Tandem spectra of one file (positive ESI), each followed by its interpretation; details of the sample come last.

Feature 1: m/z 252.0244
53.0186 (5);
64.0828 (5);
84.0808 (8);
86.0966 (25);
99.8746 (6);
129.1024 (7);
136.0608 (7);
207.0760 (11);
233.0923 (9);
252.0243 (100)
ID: Unassigned. Observed at 102 s.

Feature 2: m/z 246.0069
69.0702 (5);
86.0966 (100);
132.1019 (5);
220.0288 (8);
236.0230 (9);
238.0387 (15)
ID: Unknown. Observed at 105 s.

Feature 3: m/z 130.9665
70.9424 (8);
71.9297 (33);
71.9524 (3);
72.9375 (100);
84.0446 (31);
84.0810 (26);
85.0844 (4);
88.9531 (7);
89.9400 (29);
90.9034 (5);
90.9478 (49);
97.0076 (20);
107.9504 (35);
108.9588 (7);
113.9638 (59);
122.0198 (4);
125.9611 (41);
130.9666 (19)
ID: Reads as inorganic or metal-containing ion. Estimated probability 0.80. Observed at 109 s.

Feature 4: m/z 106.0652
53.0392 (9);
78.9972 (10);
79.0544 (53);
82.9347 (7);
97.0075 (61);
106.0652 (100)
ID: Best ion formula, uncertain: C7H8N+. Observed at 98 s.

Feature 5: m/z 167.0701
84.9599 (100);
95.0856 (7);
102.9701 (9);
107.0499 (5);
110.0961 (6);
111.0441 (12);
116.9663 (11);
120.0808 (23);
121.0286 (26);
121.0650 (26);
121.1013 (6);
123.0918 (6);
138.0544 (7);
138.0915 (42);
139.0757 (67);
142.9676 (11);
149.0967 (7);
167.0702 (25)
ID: Mass differences fit CO to 139.0757, CH2O2 to 121.0650, C2H6O to 121.0286. Small ions: 121.0650 C8H9O+, 111.0441 C6H7O2+, 107.0499 C7H7O+, 95.0856 C7H11+. Observed at 105 s.

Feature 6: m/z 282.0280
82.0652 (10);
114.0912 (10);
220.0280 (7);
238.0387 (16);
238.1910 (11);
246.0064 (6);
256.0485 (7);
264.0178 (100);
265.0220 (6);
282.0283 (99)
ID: Mass differences fit H2O to 264.0178, CO2 to 238.0387. Ranked ion formulas (unconfirmed): C8H12NO8S+ (score 0.86, explains 71%). The first would be C8H11NO8S as [M+H]+. If C8H12NO8S+: main product ions: 264.0178 C8H10NO7S+, 246.0064 C8H8NO6S+, 238.0387 C7H12NO6S+, 220.0280 C7H10NO5S+, 114.0912 C6H12NO+, 82.0652 C5H8N+. Observed at 97 s.

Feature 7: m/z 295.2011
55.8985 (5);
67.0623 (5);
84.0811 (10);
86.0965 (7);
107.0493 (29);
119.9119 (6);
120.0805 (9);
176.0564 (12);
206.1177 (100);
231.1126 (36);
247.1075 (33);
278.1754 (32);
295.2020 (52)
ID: The ion is C16H27N2O3+. This scan alone may not settle the call. Estimated probability 0.97. Observed at 105 s.
Assigned peaks: 295.2020 = C16H27N2O3+ precursor | 278.1754 = C16H24NO3+ loss of NH3 | 206.1177 = C12H16NO2+ loss of C4H11NO | 120.0805 = C8H10N+ | 107.0493 = C7H7O+ | 86.0965 = C5H12N+ | 84.0811 = C5H10N+

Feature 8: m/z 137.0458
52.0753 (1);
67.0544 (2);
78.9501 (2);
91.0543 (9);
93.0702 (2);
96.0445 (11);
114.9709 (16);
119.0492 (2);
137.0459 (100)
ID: The ion is C5H5N4O+. This scan alone may not settle the call. Observed at 108 s.

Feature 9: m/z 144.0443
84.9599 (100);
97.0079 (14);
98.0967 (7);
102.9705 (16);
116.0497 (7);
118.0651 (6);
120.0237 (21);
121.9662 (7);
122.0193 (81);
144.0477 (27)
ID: Best ion formula, uncertain: C9H6NO+. This scan alone may not settle the call. Much of the strong signal is not assigned to this ion. Observed at 93 s.

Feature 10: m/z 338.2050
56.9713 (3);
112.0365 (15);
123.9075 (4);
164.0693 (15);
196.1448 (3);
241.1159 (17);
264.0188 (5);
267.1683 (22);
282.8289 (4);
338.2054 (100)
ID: Best ion formula, uncertain: C15H29N3NaO4+. Estimated probability 0.71. Observed at 98 s.
Assigned peaks: 338.2054 = C15H29N3NaO4+ precursor | 267.1683 = C12H24N2NaO3+ loss of C3H5NO | 241.1159 = C9H18N2NaO4+ loss of C6H11N | 196.1448 = C10H18N3O+ | 164.0693 = C7H11NNaO2+ | 112.0365 = C3H7NNaO2+
Ranked candidates for C15H29N3O4 [M+Na]+: Ala-Leu-Leu, CC(C)CC(NC(=O)C(CC(C)C)NC(=O)C(C)N)C(=O)O, p=0.05 | CCNC(=O)OC1CC(C)(C)N(OC(=O)NCC)C(C)(C)C1, p=0.03 | COC(=O)C(NC(=O)C(CC(C)C)NC(=O)C(C)N)C(C)C (in silico), p=0.03 | none of these, p=0.89

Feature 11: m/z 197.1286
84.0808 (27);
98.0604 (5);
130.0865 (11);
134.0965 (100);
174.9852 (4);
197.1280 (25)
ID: Likely alpha-Amino-1H-pyrrole-1-hexanoic acid, NC(CCCCn1cccc1)C(=O)O (C10H16N2O2, [M+H]+). Class: Carboxylic acids and derivatives. Estimated probability 0.71. Observed at 83 s.
Assigned peaks: 197.1280 = C10H17N2O2+ precursor | 134.0965 = C9H12N+ loss of CH5NO2 | 130.0865 = C6H12NO2+ (*CCCCC(N)C(=O)O) | 98.0604 = C5H8NO+ loss of C5H9NO | 84.0808 = C5H10N+
Ranked candidates for C10H16N2O2 [M+H]+: alpha-Amino-1H-pyrrole-1-hexanoic acid, NC(CCCCn1cccc1)C(=O)O, p=0.71 | none of these, p=0.29

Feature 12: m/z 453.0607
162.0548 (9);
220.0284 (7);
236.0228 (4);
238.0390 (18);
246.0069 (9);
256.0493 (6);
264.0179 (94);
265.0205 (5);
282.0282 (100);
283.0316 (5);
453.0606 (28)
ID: Ranked ion formulas (unconfirmed): C18H17N2O10S+ (score 0.13, explains 90%). Observed at 95 s.

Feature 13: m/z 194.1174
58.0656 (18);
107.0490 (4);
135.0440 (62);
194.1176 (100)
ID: C11H16NO2+; most likely C11H16NO2 as [M]+. No structure assigned. Estimated probability 0.88. Observed at 101 s.
Assigned peaks: 194.1176 = C11H16NO2+ precursor | 135.0440 = C8H7O2+ loss of C3H9N | 107.0490 = C7H7O+ loss of C4H9NO | 58.0656 = C3H8N+
Ranked candidates for C11H16NO2 [M]+: (4-carboxyphenyl)methyl-trimethylazanium, C[N+](C)(C)Cc1ccc(C(=O)O)cc1, p=0.50 | (3-carboxyphenyl)methyl-trimethylazanium, C[N+](C)(C)Cc1cccc(C(=O)O)c1, p=0.06 | none of these, p=0.44

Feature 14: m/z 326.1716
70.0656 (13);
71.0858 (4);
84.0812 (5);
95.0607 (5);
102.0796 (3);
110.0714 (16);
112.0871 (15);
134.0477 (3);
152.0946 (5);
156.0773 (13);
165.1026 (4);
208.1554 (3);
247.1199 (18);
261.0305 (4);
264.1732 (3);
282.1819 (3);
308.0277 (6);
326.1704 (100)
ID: C15H24N3O5+; most likely C15H23N3O5 as [M+H]+. No structure assigned. Estimated probability 0.77. Observed at 87 s.
Assigned peaks: 326.1704 = C15H24N3O5+ precursor | 282.1819 = C14H24N3O3+ loss of CO2 | 247.1199 = C14H17NO3+• | 165.1026 = C9H13N2O+ | 156.0773 = C6H10N3O2+ | 152.0946 = C8H12N2O+• | 134.0477 = C7H6N2O+• | 112.0871 = C5H10N3+ | 110.0714 = C5H8N3+ | 95.0607 = C5H7N2+ | 84.0812 = C5H10N+ | 71.0858 = C5H11+ | 70.0656 = C4H8N+
Ranked candidates for C15H23N3O5 [M+H]+: O=C(O)CCCCCCCC(=O)NC(Cc1cnc[nH]1)C(=O)O (in silico), p=0.15 | none of these, p=0.85

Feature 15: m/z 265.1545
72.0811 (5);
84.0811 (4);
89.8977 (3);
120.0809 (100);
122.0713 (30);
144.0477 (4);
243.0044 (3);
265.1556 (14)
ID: [M+H]+ of C14H20N2O3; probably Phenylalanylvaline, CC(C)C(NC(=O)C(N)Cc1ccccc1)C(=O)O or a near isomer. Estimated probability 0.87. Observed at 85 s.
Assigned peaks: 265.1556 = C14H21N2O3+ precursor | 120.0809 = C8H10N+ | 84.0811 = C5H10N+ | 72.0811 = C4H10N+
Ranked candidates for C14H20N2O3 [M+H]+: Phenylalanylvaline, CC(C)C(NC(=O)C(N)Cc1ccccc1)C(=O)O, p=0.87 | none of these, p=0.13

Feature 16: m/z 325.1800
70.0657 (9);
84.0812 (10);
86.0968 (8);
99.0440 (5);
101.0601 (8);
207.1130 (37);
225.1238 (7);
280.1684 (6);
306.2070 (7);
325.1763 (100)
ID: Small ions: 101.0601 C5H9O2+, 99.0440 C5H7O2+, 86.0968 C5H12N+, 84.0812 C5H10N+, 70.0657 C4H8N+. Observed at 112 s.

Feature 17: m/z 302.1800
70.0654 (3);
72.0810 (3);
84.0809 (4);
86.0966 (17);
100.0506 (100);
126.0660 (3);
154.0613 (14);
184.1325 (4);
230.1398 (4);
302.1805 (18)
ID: Small ions: 100.0506 C3H6N3O+, 86.0966 C5H12N+. Observed at 112 s.

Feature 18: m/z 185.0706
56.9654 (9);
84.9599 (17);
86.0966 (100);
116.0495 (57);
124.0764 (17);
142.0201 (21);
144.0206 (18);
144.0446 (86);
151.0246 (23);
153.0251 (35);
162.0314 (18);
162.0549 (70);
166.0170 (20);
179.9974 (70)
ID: Best ion formula, uncertain: C11H9N2O+. Another ion of the same compound would help confirm this. Much of the strong signal is not assigned to this ion. Observed at 99 s.

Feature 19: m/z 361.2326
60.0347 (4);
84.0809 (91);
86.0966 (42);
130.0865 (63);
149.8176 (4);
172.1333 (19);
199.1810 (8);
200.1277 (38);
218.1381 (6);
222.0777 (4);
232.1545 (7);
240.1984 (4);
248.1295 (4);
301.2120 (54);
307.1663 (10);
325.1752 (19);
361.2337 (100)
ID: C17H33N2O6+; most likely C17H32N2O6 as [M+H]+. No structure assigned. Estimated probability 0.82. Observed at 102 s.
Assigned peaks: 361.2337 = C17H33N2O6+ precursor | 301.2120 = C15H29N2O4+ loss of C2H4O2 | 248.1295 = C14H18NO3+ | 232.1545 = C11H22NO4+ | 218.1381 = C10H20NO4+ | 200.1277 = C10H18NO3+ | 199.1810 = C11H23N2O+ | 172.1333 = C9H18NO2+ | 130.0865 = C6H12NO2+ | 86.0966 = C5H12N+ | 84.0809 = C5H10N+

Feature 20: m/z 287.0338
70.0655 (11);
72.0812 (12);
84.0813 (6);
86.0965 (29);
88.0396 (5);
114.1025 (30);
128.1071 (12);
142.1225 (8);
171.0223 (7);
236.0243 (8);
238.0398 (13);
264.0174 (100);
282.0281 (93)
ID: Small ions: 88.0396 C3H6NO2+, 86.0965 C5H12N+, 84.0813 C5H10N+, 72.0812 C4H10N+, 70.0655 C4H8N+. Observed at 94 s.

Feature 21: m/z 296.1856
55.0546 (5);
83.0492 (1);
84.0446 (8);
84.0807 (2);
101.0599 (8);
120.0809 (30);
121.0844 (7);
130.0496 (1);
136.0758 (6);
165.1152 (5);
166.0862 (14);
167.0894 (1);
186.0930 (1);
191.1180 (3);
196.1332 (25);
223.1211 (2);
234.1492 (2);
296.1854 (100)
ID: C16H26NO4+; most likely C16H25NO4 as [M+H]+. No structure assigned. This scan alone may not settle the call. Estimated probability 0.70. Observed at 86 s.
Assigned peaks: 296.1854 = C16H26NO4+ precursor | 234.1492 = C14H20NO2+ loss of C2H6O2 | 196.1332 = C11H18NO2+ | 166.0862 = C9H12NO2+ | 165.1152 = C10H15NO+• | 136.0758 = C8H10NO+ | 130.0496 = C5H8NO3+ | 120.0809 = C8H10N+ | 101.0599 = C5H9O2+ | 84.0807 = C5H10N+ | 84.0446 = C4H6NO+ | 83.0492 = C5H7O+ | 55.0546 = C4H7+

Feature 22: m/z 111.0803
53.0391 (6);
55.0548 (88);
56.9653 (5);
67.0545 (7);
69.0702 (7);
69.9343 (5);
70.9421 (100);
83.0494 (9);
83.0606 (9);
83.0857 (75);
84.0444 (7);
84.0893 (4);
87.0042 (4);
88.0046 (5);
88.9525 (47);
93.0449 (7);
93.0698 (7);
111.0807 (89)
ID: The ion is C7H11O+. Estimated probability 1.00. Observed at 107 s.
Assigned peaks: 111.0807 = C7H11O+ precursor | 93.0698 = C7H9+ loss of H2O | 83.0857 = C6H11+ loss of CO | 83.0494 = C5H7O+ loss of C2H4 | 69.0702 = C5H9+ loss of C2H2O | 67.0545 = C5H7+ loss of C2H4O | 55.0548 = C4H7+ loss of C3H4O | 53.0391 = C4H5+ loss of C3H6O

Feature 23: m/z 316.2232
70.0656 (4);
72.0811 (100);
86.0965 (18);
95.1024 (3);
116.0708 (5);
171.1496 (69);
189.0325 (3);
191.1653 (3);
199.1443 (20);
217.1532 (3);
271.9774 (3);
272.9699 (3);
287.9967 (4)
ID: Tentatively CC(C)C(N)C(=O)NC(C(=O)NC(C(=O)O)C(C)C)C(C)C or a related isomer (C15H29N3O4, [M+H]+). Estimated probability 0.70. Observed at 109 s.
Assigned peaks: 199.1443 = C10H19N2O2+ | 171.1496 = C9H19N2O+ | 116.0708 = C5H10NO2+ | 86.0965 = C5H12N+ | 72.0811 = C4H10N+ | 70.0656 = C4H8N+
Ranked candidates for C15H29N3O4 [M+H]+: CC(C)C(N)C(=O)NC(C(=O)NC(C(=O)O)C(C)C)C(C)C, p=0.70 | none of these, p=0.30

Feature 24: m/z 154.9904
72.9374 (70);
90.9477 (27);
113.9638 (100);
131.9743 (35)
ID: Reads as inorganic or metal-containing ion. Estimated probability 0.80. Observed at 90 s.

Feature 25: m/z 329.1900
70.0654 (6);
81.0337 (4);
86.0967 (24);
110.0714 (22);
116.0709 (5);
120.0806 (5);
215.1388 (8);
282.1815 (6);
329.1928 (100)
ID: Small ions: 120.0806 C8H10N+, 116.0709 C5H10NO2+, 110.0714 C5H8N3+, 86.0967 C5H12N+, 81.0337 C5H5O+, 70.0654 C4H8N+. Observed at 91 s.

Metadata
Source: Mus musculus
MS platform: Q Exactive
Preparation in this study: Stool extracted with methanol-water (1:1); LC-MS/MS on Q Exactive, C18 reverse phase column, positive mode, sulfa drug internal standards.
Sample metadata: latitude and longitude as deposited: 42.06 N, 87.67 W; sleep: sleep deprivation; material: stool; treatment: MV; time: pre sleep deprivation; extract: methanol-water (1:1); strain: C57BL/6N; method: C18 reverse phase, positive mode, Q Exactive
Study: ONR Primary - Stool
